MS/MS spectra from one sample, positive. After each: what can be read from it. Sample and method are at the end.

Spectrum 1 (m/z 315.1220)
<10%	313.1787; 151.0629; 101.0591 [C5H9O2+]; 183.1131; 175.1010; 205.0861 [C12H13O3+]; 267.1826; 287.0262; 288.0815; 102.9831; 177.1620; 185.0528; 293.0334; 103.0134; 189.0531 [C11H9O3+]
10-50%	105.0339 [C7H5O+ benzoyl]; 150.0618
>50%	149.0596 [C9H9O2+ from *CCOC(=O)c1ccccc1]
Call: [M+H]+ of C18H18O5, probably Diethylene glycol dibenzoate, O=C(OCCOCCOC(=O)c1ccccc1)c1ccccc1. This scan alone may not settle the call. Estimated probability 0.81. RT = 92 s.
Candidates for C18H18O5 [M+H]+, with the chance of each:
  Diethylene glycol dibenzoate, O=C(OCCOCCOC(=O)c1ccccc1)c1ccccc1 0.81
  not listed 0.19

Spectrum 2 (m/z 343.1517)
<10%	291.1948; 216.0934; 218.1091; 243.1761; 285.1260; 307.1900; 228.0936; 107.0501 [C7H7O+]; 248.1751; 227.1547; 163.1103 [C11H15O+]; 165.0827; 316.6787; 161.9518; 223.1424; 331.2151; 147.0767; 152.0764; 170.1193; 240.1438; 325.0881; 106.0260; 161.0951 [C11H13O+]; 209.1266; 223.0972 [C12H15O4+]; 281.2112; 287.1609 [C18H23O3+ (loss of C2O2)]; 326.2508; 341.1582; 125.0956 [C8H13O+]; 173.0966 [C12H13O+]; 221.1136 [C13H17O3+]; 269.1559
10-50%	105.0339 [C7H5O+]; 164.0780
>50%	163.0750 [C10H11O2+]
Call: [M+H]+ of C20H22O5; best candidate, uncertain: Di(propylene glycol) dibenzoate, CC(COCC(C)OC(=O)c1ccccc1)OC(=O)c1ccccc1. Estimated probability 0.52. RT = 259 s.
Candidates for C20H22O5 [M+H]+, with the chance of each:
  Di(propylene glycol) dibenzoate, CC(COCC(C)OC(=O)c1ccccc1)OC(=O)c1ccccc1 0.52
  2-(2-benzoyloxypropoxy)propyl benzoate, CC(COC(=O)c1ccccc1)OCC(C)OC(=O)c1ccccc1 0.12
  3-(3-benzoyloxypropoxy)propyl benzoate, O=C(OCCCOCCCOC(=O)c1ccccc1)c1ccccc1 0.07
  not listed 0.29

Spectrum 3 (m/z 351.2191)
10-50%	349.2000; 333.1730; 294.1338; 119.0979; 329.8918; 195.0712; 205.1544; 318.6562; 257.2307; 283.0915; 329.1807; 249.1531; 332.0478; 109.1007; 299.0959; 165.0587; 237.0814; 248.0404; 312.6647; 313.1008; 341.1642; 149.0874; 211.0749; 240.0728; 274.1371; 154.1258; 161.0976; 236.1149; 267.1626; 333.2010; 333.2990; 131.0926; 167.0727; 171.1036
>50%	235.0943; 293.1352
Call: Tentative composition C20H31O5+. This scan alone may not settle the call. RT = 203 s

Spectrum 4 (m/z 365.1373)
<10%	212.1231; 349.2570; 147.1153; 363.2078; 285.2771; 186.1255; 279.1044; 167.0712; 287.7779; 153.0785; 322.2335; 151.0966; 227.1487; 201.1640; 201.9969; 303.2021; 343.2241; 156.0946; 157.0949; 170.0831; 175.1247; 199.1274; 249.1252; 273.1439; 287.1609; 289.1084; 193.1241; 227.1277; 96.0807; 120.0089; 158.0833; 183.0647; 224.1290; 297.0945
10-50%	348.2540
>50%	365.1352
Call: Composition C20H22NaO5+; not identified further. Another ion of the same compound would help confirm this. RT = 296 s

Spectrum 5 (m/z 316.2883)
<10%	251.2579; 298.2735 [C18H36NO2+ (loss of H2O)]; 278.2472; 292.0607; 235.2408 [C17H31+ (loss of CH7NO3)]; 299.2722; 262.2510 [C18H32N+ (loss of 3 H2O)]; 248.2376 [C17H30N+ (loss of CH8O3)]; 150.0635; 279.1886; 193.0769; 253.0700; 281.2300; 107.0604; 251.1819; 214.2155; 282.1623; 110.0602; 191.0569; 196.0612; 235.1718; 294.1034; 106.0587; 280.0272; 137.1323; 147.1177; 244.1600; 253.2041; 268.2587; 282.2813; 93.0584
10-50%	281.2656; 149.0587; 250.2524 [C17H32N+ (loss of CH6O3)]; 105.0326
>50%	280.2634 [C18H34NO+ (loss of 2 H2O)]
Call: Tentative composition C18H38NO3+. Estimated probability 0.75. RT = 282 s

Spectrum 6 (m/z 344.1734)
<10%	311.2214; 154.0607; 185.0818; 223.0616; 107.0378; 265.0127; 183.0969; 215.0629; 164.1047 [C10H14NO+]; 210.0968 [C7H16NO6+]; 229.1549; 311.2880; 341.2745; 168.0251; 214.9929; 303.1779; 319.1534; 106.0331
10-50%	164.0813
>50%	163.0753 [C10H11O2+]; 105.0327 [C7H5O+]
Call: Tentative composition C16H26NO7+. This scan alone may not settle the call. Estimated probability 0.70. RT = 76 s

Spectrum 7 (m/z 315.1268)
<10%	279.1642; 272.2671; 313.1325; 133.0602; 143.9966; 251.9672; 194.0589; 294.1201; 295.1987; 297.2418; 160.9968; 169.0783; 197.1178; 267.1668; 269.1362; 273.1175; 209.1265; 260.1409; 275.1356; 281.1811; 283.0246
10-50%	105.0329 [C7H5O+ benzoyl]; 150.0628
>50%	149.0598 [C9H9O2+ from *CCOC(=O)c1ccccc1]
Call: [M+H]+ of C18H18O5, probably Diethylene glycol dibenzoate, O=C(OCCOCCOC(=O)c1ccccc1)c1ccccc1. Estimated probability 0.84. RT = 84 s.
Candidates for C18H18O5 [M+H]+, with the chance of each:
  Diethylene glycol dibenzoate, O=C(OCCOCCOC(=O)c1ccccc1)c1ccccc1 0.84
  not listed 0.16

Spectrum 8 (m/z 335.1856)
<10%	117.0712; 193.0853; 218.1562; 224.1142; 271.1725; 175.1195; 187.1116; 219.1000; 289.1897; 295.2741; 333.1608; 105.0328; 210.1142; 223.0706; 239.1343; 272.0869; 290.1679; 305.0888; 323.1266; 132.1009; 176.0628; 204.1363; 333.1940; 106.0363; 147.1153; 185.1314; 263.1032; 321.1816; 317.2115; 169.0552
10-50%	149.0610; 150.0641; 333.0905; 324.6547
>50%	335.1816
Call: Tentative composition C17H28NaO5+. Another ion of the same compound would help confirm this. RT = 228 s

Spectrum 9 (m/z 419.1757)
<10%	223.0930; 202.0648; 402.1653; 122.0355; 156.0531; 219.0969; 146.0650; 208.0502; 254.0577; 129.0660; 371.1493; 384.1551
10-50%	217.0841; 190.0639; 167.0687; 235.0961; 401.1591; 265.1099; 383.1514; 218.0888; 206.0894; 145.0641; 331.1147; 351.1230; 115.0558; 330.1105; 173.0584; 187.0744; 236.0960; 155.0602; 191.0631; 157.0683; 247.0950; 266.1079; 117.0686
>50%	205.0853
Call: Reads as metal adduct ion. Estimated probability 0.55. RT = 179 s

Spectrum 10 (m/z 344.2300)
<10%	133.0861 [C6H13O3+ from *CCOCCOCCO]; 186.1229; 281.0813; 329.1759; 177.1072; 328.2032; 269.1560 [C11H25O7+ (loss of C3H9NO)]; 233.0909; 170.0755; 165.0814; 200.1305; 243.0863; 294.6799; 142.0895; 279.2209; 104.9844; 127.0492; 154.0690 [C4H12NO5+]; 196.0920; 239.1428; 261.0881; 342.2746; 106.0364; 151.1119 [C10H15O+]; 211.0774; 216.1053; 221.1385; 299.0956; 309.1940
10-50%	105.0330 [C7H5O+]; 327.1991 [C14H31O8+ (loss of NH3)]; 185.0809 [C9H13O4+]; 215.1017; 164.0782; 125.0604 [C7H9O2+]
>50%	163.0757 [C10H11O2+]
Call: [M+NH4]+ of C14H30O8, probably heptaethylene glycol, OCCOCCOCCOCCOCCOCCOCCO. This scan alone may not settle the call. Estimated probability 0.78. RT = 136 s.
Candidates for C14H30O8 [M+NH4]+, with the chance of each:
  heptaethylene glycol, OCCOCCOCCOCCOCCOCCOCCO 0.78
  not listed 0.22

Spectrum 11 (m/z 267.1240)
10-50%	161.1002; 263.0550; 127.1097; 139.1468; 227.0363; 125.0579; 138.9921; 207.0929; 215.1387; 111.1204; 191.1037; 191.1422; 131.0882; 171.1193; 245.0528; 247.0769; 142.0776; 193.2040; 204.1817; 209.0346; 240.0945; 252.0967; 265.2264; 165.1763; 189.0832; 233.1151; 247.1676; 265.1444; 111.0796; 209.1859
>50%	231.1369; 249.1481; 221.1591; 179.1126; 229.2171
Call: Tentative composition C14H19O5+. This scan alone may not settle the call. RT = 196 s

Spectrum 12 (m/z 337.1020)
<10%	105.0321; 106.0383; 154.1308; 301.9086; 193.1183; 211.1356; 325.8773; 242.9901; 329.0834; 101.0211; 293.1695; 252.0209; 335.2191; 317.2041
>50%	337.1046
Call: Tentative composition C15H17N2O7+. This scan alone may not settle the call. RT = 83 s

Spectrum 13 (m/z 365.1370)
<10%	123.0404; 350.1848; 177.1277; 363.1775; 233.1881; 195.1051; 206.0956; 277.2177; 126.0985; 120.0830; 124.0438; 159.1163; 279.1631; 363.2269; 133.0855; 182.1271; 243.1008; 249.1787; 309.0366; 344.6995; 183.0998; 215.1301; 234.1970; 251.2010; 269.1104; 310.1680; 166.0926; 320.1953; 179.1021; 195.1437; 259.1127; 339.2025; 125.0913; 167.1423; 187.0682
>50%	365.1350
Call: Tentative composition C20H22NaO5+. Another ion of the same compound would help confirm this. RT = 212 s

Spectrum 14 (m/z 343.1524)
<10%	341.2687; 95.0467; 121.0327; 121.0633 [C8H9O+]; 197.1263; 106.0382; 123.0426 [C7H7O2+]; 231.0855; 243.1297; 325.1598; 164.1124; 165.0844; 185.1639; 257.0650; 281.0446; 287.1071; 147.0406; 245.1927; 259.1318 [C16H19O3+ (loss of C4H4O2)]; 146.0609; 177.1091; 204.0538; 207.0729; 271.1529; 327.0862; 181.0440; 215.1418 [C15H19O+]
10-50%	164.0800; 341.1776; 325.0863; 228.0997; 186.1744; 313.2312; 110.0728
>50%	163.0739 [C10H11O2+]; 105.0331 [C7H5O+]
Call: [M+H]+ of C20H22O5; probably Di(propylene glycol) dibenzoate, CC(COCC(C)OC(=O)c1ccccc1)OC(=O)c1ccccc1 or a near isomer. Estimated probability 0.75. RT = 147 s.
Candidates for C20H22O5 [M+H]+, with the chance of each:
  Di(propylene glycol) dibenzoate, CC(COCC(C)OC(=O)c1ccccc1)OC(=O)c1ccccc1 0.43
  2-(2-benzoyloxypropoxy)propyl benzoate, CC(COC(=O)c1ccccc1)OCC(C)OC(=O)c1ccccc1 0.08
  3-(3-benzoyloxypropoxy)propyl benzoate, O=C(OCCCOCCCOC(=O)c1ccccc1)c1ccccc1 0.07
  not listed 0.42

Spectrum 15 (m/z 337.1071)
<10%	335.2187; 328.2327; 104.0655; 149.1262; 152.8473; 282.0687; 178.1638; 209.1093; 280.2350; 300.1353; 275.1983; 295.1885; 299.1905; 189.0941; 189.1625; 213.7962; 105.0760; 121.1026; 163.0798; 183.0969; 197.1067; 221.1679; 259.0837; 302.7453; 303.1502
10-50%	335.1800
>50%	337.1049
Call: Tentative composition C18H18NaO5+. Another ion of the same compound would help confirm this. RT = 276 s

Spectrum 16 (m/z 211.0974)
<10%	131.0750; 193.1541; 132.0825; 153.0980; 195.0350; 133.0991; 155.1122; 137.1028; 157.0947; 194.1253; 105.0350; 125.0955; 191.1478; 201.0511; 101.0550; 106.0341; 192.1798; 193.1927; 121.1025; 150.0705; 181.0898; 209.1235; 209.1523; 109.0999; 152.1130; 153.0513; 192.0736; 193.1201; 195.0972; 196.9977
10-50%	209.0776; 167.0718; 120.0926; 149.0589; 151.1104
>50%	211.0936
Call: Tentative composition C11H15O4+. This scan alone may not settle the call. RT = 181 s

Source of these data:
Species: Homo sapiens
Mass spectrometer: maXis
Sample metadata: material: skin swab
Study: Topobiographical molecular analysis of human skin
